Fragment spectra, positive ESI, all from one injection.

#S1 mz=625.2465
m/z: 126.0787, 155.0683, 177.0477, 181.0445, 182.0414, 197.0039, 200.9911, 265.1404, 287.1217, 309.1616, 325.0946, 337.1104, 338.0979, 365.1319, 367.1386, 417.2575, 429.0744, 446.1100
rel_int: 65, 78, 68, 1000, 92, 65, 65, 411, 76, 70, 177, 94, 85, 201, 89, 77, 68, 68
The ion is C30H41O14+. A better scan would help confirm this. Some main peaks are unassigned, so the spectrum may be mixed. tR 247 s.

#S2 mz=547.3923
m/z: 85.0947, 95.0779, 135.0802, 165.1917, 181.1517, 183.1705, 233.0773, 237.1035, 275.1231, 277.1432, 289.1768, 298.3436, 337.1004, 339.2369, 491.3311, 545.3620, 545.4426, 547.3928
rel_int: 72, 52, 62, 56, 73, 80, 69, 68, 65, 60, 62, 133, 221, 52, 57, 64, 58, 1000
Neutral losses: C4H8 to 491.3311. Small ions: 135.0802 C9H11O+. No formula scored well. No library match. tR 615 s.

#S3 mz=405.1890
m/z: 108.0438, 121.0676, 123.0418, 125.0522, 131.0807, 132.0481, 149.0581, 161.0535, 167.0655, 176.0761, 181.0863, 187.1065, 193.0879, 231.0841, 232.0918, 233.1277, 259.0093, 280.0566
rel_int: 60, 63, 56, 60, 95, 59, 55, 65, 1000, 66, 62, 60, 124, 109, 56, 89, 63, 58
Best ion formula, uncertain: C22H29O7+. Another ion of the same compound would help confirm this. Some main peaks are unassigned, so the spectrum may be mixed. tR 225 s.

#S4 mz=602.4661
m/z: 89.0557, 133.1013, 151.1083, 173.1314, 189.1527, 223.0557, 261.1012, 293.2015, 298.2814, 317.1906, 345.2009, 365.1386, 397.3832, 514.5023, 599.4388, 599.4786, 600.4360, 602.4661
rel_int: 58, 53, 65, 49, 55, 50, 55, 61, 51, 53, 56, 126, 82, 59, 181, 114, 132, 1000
Small ions: 173.1314 C13H17+, 133.1013 C10H13+. No formula scored well. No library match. tR 595 s.

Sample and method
Organism or sample type: Homo sapiens
Acquired on: maXis
Study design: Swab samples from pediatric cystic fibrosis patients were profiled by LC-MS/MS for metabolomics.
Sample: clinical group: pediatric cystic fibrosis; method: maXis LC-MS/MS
Project: Pediatric CF samples
Keywords: Cystic fibrosis, pediatric
Accession: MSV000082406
